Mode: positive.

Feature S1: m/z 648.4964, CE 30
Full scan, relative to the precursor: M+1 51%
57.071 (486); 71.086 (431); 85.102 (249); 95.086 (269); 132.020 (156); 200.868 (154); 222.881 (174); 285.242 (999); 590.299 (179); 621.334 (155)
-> Composition C35H71NO7P+; not identified further. Retention time: 590 s.

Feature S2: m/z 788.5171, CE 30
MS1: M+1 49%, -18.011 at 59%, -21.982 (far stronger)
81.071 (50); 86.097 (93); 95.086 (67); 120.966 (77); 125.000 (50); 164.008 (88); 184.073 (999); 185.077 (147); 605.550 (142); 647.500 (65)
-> Best ion formula, uncertain: C43H76NNaO8P+. Likely class: Glycerophospholipids. This ion alone may not settle the call. Retention time: 592 s.
Fragment ions: 81.071 = C6H9+; 86.097 = C5H12N+; 95.086 = C7H11+; 164.008 = C2H8NNaO4P+

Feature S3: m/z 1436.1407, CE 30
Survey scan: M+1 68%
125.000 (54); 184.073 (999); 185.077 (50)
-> Probably PC O-32:1, C40H80NO7P, as [2M+H]+. This ion alone may not settle the call. Retention time: 592 s.
Fragment ions: 125.000 = C2H6O4P+; 184.073 = C5H15NO4P+

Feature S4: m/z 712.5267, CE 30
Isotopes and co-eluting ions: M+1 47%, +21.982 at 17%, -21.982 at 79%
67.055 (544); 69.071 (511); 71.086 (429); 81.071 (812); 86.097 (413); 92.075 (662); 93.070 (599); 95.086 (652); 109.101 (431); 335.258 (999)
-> Composition C40H75NO7P+; not identified further. Likely class: Glycerophospholipids. This scan alone may not settle the call. Retention time: 594 s.
Fragment ions: 67.055 = C5H7+; 69.071 = C5H9+; 71.086 = C5H11+; 81.071 = C6H9+; 86.097 = C5H12N+; 93.070 = C7H9+; 95.086 = C7H11+; 109.101 = C8H13+

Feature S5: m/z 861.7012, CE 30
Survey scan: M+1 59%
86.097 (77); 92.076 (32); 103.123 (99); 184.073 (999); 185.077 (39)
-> C48H98N2O8P+; most likely C48H94NO8P as [M+NH4]+. No structure assigned. Retention time: 597 s.
Fragment ions: 86.097 = C5H12N+; 103.123 = C5H15N2+; 184.073 = C5H15NO4P+

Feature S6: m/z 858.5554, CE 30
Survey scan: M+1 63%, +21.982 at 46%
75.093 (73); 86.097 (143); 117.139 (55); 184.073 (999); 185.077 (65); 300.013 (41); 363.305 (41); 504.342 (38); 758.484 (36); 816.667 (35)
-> Small ions: 117.139 C6H17N2+, 86.097 C5H12N+. Retention time: 599 s.

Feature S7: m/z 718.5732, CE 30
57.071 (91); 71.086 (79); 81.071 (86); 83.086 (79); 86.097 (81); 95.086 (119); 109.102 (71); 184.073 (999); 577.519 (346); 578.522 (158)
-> C40H81NO7P+; most likely C40H80NO7P as [M+H]+. No structure assigned. Likely class: Glycerophospholipids. The spectrum may be mixed. Retention time: 599 s.
Fragment ions: 57.071 = C4H9+; 71.086 = C5H11+; 81.071 = C6H9+; 83.086 = C6H11+; 86.097 = C5H12N+; 95.086 = C7H11+; 109.102 = C8H13+; 184.073 = C5H15NO4P+

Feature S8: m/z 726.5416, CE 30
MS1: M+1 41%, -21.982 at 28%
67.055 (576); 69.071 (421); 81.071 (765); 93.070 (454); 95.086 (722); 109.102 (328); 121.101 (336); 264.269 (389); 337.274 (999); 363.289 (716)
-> Composition C41H77NO7P+; not identified further. Likely class: Glycerophospholipids. Retention time: 601 s.
Fragment ions: 67.055 = C5H7+; 69.071 = C5H9+; 81.071 = C6H9+; 93.070 = C7H9+; 95.086 = C7H11+; 109.102 = C8H13+; 121.101 = C9H13+

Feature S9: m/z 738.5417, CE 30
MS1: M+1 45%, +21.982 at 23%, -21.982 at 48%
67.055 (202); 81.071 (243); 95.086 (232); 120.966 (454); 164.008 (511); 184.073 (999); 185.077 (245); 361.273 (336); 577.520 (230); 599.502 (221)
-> C42H77NO7P+; most likely C42H76NO7P as [M+H]+. No structure assigned. Likely class: Glycerophospholipids. This scan alone may not settle the call. Retention time: 601 s.
Fragment ions: 67.055 = C5H7+; 81.071 = C6H9+; 95.086 = C7H11+; 184.073 = C5H15NO4P+; 577.520 = C37H69O4+ (C5H8NO3P lost)

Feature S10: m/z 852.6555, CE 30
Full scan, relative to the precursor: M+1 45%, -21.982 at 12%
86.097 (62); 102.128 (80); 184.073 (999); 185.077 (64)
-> Small ions: 102.128 C6H16N+, 86.097 C5H12N+. Retention time: 602 s.

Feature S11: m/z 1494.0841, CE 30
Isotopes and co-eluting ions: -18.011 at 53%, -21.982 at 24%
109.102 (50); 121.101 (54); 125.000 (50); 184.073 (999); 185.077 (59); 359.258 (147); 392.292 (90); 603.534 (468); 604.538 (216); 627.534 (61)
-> Small ions: 121.101 C9H13+, 109.102 C8H13+. Retention time: 604 s.

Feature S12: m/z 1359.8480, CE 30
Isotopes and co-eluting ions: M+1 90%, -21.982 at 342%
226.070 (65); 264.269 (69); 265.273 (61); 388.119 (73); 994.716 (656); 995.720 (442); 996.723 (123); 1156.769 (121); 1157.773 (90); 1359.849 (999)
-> [M+Na]+ of C68H124N2O23; a weak lead is GA1 d18:1/24:1, CCCCCCCCC=CCCCCCCCCCCCCCC(=O)NC(COC1OC(CO)C(OC2OC(CO)C(OC3OC(CO)C(O)C(OC4OC(CO)C(O)C(O)C4O)C3NC(C)=O)C(O)C2O)C(O)C1O)C(O)C=CCCCCCCCCCCCCC or something close to it. Likely class: Sphingolipids. This ion alone may not settle the call. Retention time: 609 s.
Fragment ions: 226.070 = C8H13NNaO5+; 264.269 = C18H34N+; 388.119 = C23H18NO5+; 1359.849 = C68H124N2NaO23+ precursor

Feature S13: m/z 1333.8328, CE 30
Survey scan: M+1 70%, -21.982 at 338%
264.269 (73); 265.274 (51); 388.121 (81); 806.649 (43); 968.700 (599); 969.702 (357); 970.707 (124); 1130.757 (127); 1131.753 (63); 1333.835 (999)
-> [M+Na]+ of C66H122N2O23; a weak lead is GA1 d18:1/22:0, CCCCCCCCCCCCCC=CC(O)C(COC1OC(CO)C(OC2OC(CO)C(OC3OC(CO)C(O)C(OC4OC(CO)C(O)C(O)C4O)C3NC(C)=O)C(O)C2O)C(O)C1O)NC(=O)CCCCCCCCCCCCCCCCCCCCC or something close to it. Likely class: Sphingolipids. This ion alone may not settle the call. Retention time: 609 s.
Fragment ions: 264.269 = C18H34N+; 388.121 = C23H18NO5+; 1130.757 = C58H109NNaO18+; 1333.835 = C66H122N2NaO23+ precursor

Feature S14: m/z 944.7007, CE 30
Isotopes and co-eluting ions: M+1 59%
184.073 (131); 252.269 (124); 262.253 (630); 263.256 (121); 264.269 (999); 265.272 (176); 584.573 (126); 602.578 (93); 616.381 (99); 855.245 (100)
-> Best ion formula, uncertain: C52H98NO13+. Retention time: 611 s.

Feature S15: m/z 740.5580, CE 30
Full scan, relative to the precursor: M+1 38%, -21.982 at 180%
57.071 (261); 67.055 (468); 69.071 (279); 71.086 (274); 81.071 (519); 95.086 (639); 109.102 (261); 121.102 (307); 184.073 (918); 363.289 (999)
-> Composition C42H79NO7P+; not identified further. Likely class: Glycerophospholipids. Retention time: 614 s.
Fragment ions: 57.071 = C4H9+; 67.055 = C5H7+; 69.071 = C5H9+; 71.086 = C5H11+; 81.071 = C6H9+; 95.086 = C7H11+; 109.102 = C8H13+; 121.102 = C9H13+; 184.073 = C5H15NO4P+

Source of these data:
Sample origin: Homo sapiens
MS platform: Thermo Q Exactive Orbitrap
Genotype: IFITM3 overexpression
Strain: THP1
Material: cultured cells
Run details: group: THP1 Oe-IFITM3; chromatography: Reversed phase; ACQUITY UPLC HSS T3 (150 x 2.1mm,1.8um)
Data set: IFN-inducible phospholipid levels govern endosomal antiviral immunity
